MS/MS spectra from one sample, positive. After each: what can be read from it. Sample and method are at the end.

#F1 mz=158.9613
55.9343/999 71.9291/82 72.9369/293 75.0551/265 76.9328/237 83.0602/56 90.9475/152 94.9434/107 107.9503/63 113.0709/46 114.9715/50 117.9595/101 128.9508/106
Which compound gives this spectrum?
Likely inorganic or metal-containing ion. Confidence 0.80. Observed at 313 s.

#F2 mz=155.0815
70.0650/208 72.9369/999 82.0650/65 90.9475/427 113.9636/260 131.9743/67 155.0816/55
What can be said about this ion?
Tentative composition C7H11N2O2+. Much of the strong signal is not assigned to this ion. Observed at 315 s.

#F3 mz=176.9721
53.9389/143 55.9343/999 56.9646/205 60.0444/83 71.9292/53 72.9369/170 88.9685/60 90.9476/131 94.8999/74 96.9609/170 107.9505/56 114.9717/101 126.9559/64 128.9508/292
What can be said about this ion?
Likely inorganic or metal-containing ion. Confidence 0.80. Observed at 330 s.

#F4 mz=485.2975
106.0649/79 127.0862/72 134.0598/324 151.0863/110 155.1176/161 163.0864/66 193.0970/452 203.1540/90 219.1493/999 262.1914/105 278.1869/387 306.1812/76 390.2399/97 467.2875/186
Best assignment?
Candidate ion formulas, none certain: C23H41N4O7+, score 0.70. The first would be C23H40N4O7 as [M+H]+. Assuming C23H41N4O7+: peaks explained: 467.2875 C23H39N4O6+, 390.2399 C21H32N3O4+, 306.1812 C16H24N3O3+, 278.1869 C15H24N3O2+, 262.1914 C15H24N3O+, 219.1493 C13H19N2O+, 203.1540 C13H19N2+, 193.0970 C10H13N2O2+, 163.0864 C9H11N2O+, 155.1176 C8H15N2O+, 151.0863 C8H11N2O+, 134.0598 C8H8NO+, 127.0862 C6H11N2O+, 106.0649 C7H8N+. Losses from the precursor: H2O to 467.2875. Observed at 333 s.

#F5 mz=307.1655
72.0806/808(C4H10N+) 94.0649/48(C6H8N+) 103.0539/71(C8H7+) 114.0912/427(C6H12NO+) 120.0807/999(C8H10N+) 153.0547/52(C8H9O3+) 155.1180/49(C8H15N2O+) 166.0864/269(C9H12NO2+)
What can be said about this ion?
Tentatively Acetyl-valyl-phenylalanine, CC(=O)NC(C(=O)NC(Cc1ccccc1)C(=O)O)C(C)C or a related isomer (C16H22N2O4, [M+H]+). Likely class: Carboxylic acids and derivatives. Confidence 0.52. Observed at 308 s.
Possible structures for C16H22N2O4 [M+H]+ (probability): Acetyl-valyl-phenylalanine, CC(=O)NC(C(=O)NC(Cc1ccccc1)C(=O)O)C(C)C (52%); none of these (48%)

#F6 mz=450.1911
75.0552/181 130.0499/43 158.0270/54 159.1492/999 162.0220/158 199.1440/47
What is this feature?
Candidate ion formulas, none certain: C18H32N3O8S+, score 0.48. Fragments with one fitting formula: 159.1492 C8H19N2O+, 75.0552 C2H7N2O+. Observed at 311 s.

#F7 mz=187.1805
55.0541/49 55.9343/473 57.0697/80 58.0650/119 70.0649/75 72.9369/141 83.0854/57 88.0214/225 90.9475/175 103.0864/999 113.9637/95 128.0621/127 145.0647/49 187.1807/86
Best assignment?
C10H23N2O+; most likely C10H22N2O as [M+H]+. No structure assigned. Much of the strong signal is not assigned to this ion. Observed at 340 s.

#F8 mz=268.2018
56.0493/111(C3H6N+) 58.0650/63(C3H8N+) 70.0649/136(C4H8N+) 86.0962/175(C5H12N+) 113.1072/999(C6H13N2+) 128.1068/112(C7H14NO+) 136.0618/297
What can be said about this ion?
Tentative composition C14H26N3O2+. Confidence 0.54. Observed at 345 s.

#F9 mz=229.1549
55.0542/146(C4H7+) 57.0697/153(C4H9+) 70.0649/999(C4H8N+) 82.0286/278(C4H4NO+) 83.0363/243 84.0442/182(C4H6NO+) 85.0283/116(C4H5O2+) 85.0393/330(C3H5N2O+) 99.0551/555(C4H7N2O+) 100.1118/201(C6H14N+) 127.0501/298(C5H7N2O2+) 145.0610/258(C5H9N2O3+ (C6H12 lost)) 154.9818/114 169.1336/136(C9H17N2O+ (C2H4O2 lost))
Identity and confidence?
C11H21N2O3+; most likely C11H20N2O3 as [M+H]+. No structure assigned. Confidence 0.81. Observed at 314 s.

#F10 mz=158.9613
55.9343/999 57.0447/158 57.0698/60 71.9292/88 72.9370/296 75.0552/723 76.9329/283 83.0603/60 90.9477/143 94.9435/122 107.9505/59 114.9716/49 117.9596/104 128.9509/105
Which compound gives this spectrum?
Likely inorganic or metal-containing ion. Confidence 0.80. Observed at 340 s.

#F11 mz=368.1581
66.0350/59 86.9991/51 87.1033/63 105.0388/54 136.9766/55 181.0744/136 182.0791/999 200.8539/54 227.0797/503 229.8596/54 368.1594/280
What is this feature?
Candidate ion formulas, none certain: C18H21F3N3O2+, score 0.45. Observed at 317 s.

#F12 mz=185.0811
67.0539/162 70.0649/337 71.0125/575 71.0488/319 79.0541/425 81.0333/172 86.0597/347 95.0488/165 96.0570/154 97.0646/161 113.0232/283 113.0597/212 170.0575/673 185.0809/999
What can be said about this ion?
Fragments with one fitting formula: 113.0597 C6H9O2+, 113.0232 C5H5O3+, 97.0646 C6H9O+, 95.0488 C6H7O+, 81.0333 C5H5O+, 79.0541 C6H7+, 71.0488 C4H7O+, 71.0125 C3H3O2+, 67.0539 C5H7+. Observed at 305 s.

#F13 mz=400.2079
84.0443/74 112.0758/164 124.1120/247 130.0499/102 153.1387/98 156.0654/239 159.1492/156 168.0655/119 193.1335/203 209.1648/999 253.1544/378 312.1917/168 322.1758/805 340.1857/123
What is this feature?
Candidate ion formulas, none certain: C18H30N3O7+, score 0.65. The first would be C18H29N3O7 as [M+H]+. Assuming C18H30N3O7+: fragments: 340.1857 C16H26N3O5+, 322.1758 C16H24N3O4+, 312.1917 C15H26N3O4+, 253.1544 C13H21N2O3+, 209.1648 C12H21N2O+, 193.1335 C11H17N2O+, 168.0655 C8H10NO3+, 159.1492 C8H19N2O+, 156.0654 C7H10NO3+, 153.1387 C9H17N2+, 130.0499 C5H8NO3+, 124.1120 C8H14N+, 112.0758 C6H10NO+, 84.0443 C4H6NO+. Losses from the precursor: C2H4O2 to 340.1857. Observed at 357 s.

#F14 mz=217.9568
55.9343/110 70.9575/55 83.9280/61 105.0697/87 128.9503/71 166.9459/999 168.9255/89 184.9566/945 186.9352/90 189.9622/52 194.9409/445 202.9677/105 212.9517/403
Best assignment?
Likely inorganic or metal-containing ion. Confidence 0.80. Observed at 348 s.

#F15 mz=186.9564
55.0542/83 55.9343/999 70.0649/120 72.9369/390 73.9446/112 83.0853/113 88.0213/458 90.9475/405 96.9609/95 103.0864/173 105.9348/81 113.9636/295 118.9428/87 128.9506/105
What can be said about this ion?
Likely inorganic or metal-containing ion. Confidence 0.80. Observed at 335 s.

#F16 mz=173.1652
57.0701/113(C4H9+) 58.0654/55(C3H8N+) 71.0606/222(C3H7N2+) 72.9374/54 75.0556/79(C2H7N2O+ (C7H14 lost)) 89.0713/999(C3H9N2O+ (C6H12 lost)) 173.1662/82(C9H21N2O+ precursor)
What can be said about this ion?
Tentative composition C9H21N2O+. Confidence 0.66. Observed at 322 s.

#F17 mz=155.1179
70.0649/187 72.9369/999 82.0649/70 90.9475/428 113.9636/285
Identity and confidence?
Tentative composition C8H15N2O+. Much of the strong signal is not assigned to this ion. Observed at 323 s.

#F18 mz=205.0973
55.9342/49 117.0697/41(C9H9+ (C2H4N2O2 lost)) 118.0651/514(C8H8N+ (C3H5NO2 lost)) 120.0807/56(C8H10N+ (C3H3NO2 lost)) 132.0809/128(C9H10N+ (C2H3NO2 lost)) 142.0657/45(C10H8N+ (CH5NO2 lost)) 143.0728/71 144.0808/289(C10H10N+ (CH3NO2 lost)) 146.0600/999(C9H8NO+ (C2H5NO lost)) 159.0916/80(C10H11N2+ (CH2O2 lost)) 188.0709/217(C11H10NO2+ (NH3 lost))
Annotation?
C11H13N2O2+; most likely C11H12N2O2 as [M+H]+. No structure assigned. Likely class: Indoles and derivatives. Confidence 0.96. Observed at 317 s.
Possible structures for C11H12N2O2 [M+H]+ (probability): Tryptophan, NC(Cc1c[nH]c2ccccc12)C(=O)O (30%); none of these (70%)

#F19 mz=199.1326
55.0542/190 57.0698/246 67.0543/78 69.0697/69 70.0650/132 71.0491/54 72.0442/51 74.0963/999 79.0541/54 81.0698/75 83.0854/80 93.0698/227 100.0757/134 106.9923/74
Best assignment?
Fragments with one fitting formula: 93.0698 C7H9+, 83.0854 C6H11+, 81.0698 C6H9+, 79.0541 C6H7+, 74.0963 C4H12N+, 71.0491 C4H7O+, 69.0697 C5H9+, 67.0543 C5H7+, 57.0698 C4H9+, 55.0542 C4H7+. Observed at 326 s.

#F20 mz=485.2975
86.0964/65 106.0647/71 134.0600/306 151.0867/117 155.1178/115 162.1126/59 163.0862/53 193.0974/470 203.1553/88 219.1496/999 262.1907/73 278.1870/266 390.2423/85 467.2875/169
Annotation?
Losses from the precursor: H2O to 467.2875. Fragments with one fitting formula: 162.1126 C7H16NO3+, 155.1178 C8H15N2O+, 151.0867 C8H11N2O+, 106.0647 C7H8N+, 86.0964 C5H12N+. Observed at 353 s.

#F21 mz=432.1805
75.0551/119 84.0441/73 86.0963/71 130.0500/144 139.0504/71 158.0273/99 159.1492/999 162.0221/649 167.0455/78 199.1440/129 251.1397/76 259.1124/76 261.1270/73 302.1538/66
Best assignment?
Candidate ion formulas, none certain: C18H30N3O7S+, score 0.52. The first would be C18H29N3O7S as [M+H]+. Assuming C18H30N3O7S+: fragments: 302.1538 C13H24N3O3S+, 261.1270 C11H21N2O3S+, 251.1397 C13H19N2O3+, 199.1440 C10H19N2O2+, 167.0455 C7H7N2O3+, 162.0221 C5H8NO3S+, 159.1492 C8H19N2O+, 158.0273 C6H8NO2S+, 139.0504 C6H7N2O2+, 130.0500 C5H8NO3+, 86.0963 C5H12N+, 84.0441 C4H6NO+, 75.0551 C2H7N2O+. Observed at 311 s.

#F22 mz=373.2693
75.0550/139(C2H7N2O+) 81.0696/47(C6H9+) 83.0853/62(C6H11+) 87.0550/150(C3H7N2O+) 98.0963/43(C6H12N+) 125.0960/75(C8H13O+) 157.1335/999(C8H17N2O+) 175.1445/132(C8H19N2O2+)
Which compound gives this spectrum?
C19H37N2O5+; most likely C19H36N2O5 as [M+H]+. No structure assigned. Likely class: Carboxylic acids and derivatives. Confidence 0.89. Observed at 312 s.

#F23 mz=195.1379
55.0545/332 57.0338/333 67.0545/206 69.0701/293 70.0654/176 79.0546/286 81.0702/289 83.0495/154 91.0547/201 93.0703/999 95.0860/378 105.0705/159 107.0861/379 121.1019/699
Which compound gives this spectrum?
Fragments with one fitting formula: 95.0860 C7H11+, 93.0703 C7H9+, 91.0547 C7H7+, 83.0495 C5H7O+, 81.0702 C6H9+, 79.0546 C6H7+, 69.0701 C5H9+, 67.0545 C5H7+, 57.0338 C3H5O+, 55.0545 C4H7+. Often a marker: 91.0547 (benzyl or tropylium); isomers are possible. Observed at 353 s.

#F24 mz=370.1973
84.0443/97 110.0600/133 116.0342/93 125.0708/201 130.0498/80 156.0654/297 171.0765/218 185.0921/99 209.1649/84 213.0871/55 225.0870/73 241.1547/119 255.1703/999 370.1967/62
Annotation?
Candidate ion formulas, none certain: C17H28N3O6+, score 0.75. The first would be C17H27N3O6 as [M+H]+. Assuming C17H28N3O6+: main product ions: 255.1703 C13H23N2O3+, 241.1547 C12H21N2O3+, 225.0870 C10H13N2O4+, 213.0871 C9H13N2O4+, 209.1649 C12H21N2O+, 185.0921 C8H13N2O3+, 171.0765 C7H11N2O3+, 156.0654 C7H10NO3+, 130.0498 C5H8NO3+, 125.0708 C6H9N2O+, 116.0342 C4H6NO3+, 110.0600 C6H8NO+, 84.0443 C4H6NO+. Losses from the precursor: C5H7NO3 to 241.1547. Observed at 304 s.

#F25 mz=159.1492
55.9347/420 57.0450/77(C2H5N2+) 57.0702/86(C4H9+) 72.9375/124 75.0556/999(C2H7N2O+ (C6H12 lost)) 76.9333/106 90.9482/61 94.9441/45 117.9603/42 128.9516/41
Which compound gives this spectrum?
C8H19N2O+; most likely C8H18N2O as [M+H]+. No structure assigned. Confidence 0.76. Observed at 321 s.

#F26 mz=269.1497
96.0441/244(C5H6NO+) 112.0628/46 113.1072/117(C6H13N2+) 114.1105/74 124.0389/108(C6H6NO2+) 139.0501/528(C6H7N2O2+) 185.0558/999(C7H9N2O4+ (C6H12 lost)) 269.1508/106(C13H21N2O4+ precursor)
What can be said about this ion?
Tentative composition C13H21N2O4+. Confidence 0.73. Observed at 355 s.

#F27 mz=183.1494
55.0541/999(C4H7+) 56.9421/127 59.9300/88 67.0540/100(C5H7+) 70.0649/604(C4H8N+) 72.9369/237 83.0854/207(C6H11+) 86.0598/89(C4H8NO+ (C6H11N lost)) 90.9475/95 98.0962/368(C6H12N+ (C4H7NO lost)) 100.1119/117(C6H14N+ (C4H5NO lost)) 100.9565/129 113.9636/432 118.9673/95
Best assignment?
Tentative composition C10H19N2O+. This ion alone may not settle the call. Confidence 0.79. Observed at 344 s.

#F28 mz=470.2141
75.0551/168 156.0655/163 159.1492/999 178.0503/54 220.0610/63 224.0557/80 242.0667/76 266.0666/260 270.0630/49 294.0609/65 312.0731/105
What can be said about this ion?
Fragments with one fitting formula: 159.1492 C8H19N2O+, 156.0655 C7H10NO3+, 75.0551 C2H7N2O+. Observed at 318 s.

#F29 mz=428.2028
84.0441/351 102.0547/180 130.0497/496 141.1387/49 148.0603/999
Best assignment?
Candidate ion formulas, none certain: C19H30N3O8+, score 0.74. The first would be C19H29N3O8 as [M+H]+. Assuming C19H30N3O8+: peaks explained: 148.0603 C5H10NO4+, 141.1387 C8H17N2+, 130.0497 C5H8NO3+, 102.0547 C4H8NO2+, 84.0441 C4H6NO+. Observed at 355 s.

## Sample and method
Species: Amycolatopsis japonicum
Mass spectrometer: Orbitrap ID-X
Preparation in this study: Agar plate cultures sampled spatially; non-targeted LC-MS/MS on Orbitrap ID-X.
Setting: agar plate
Data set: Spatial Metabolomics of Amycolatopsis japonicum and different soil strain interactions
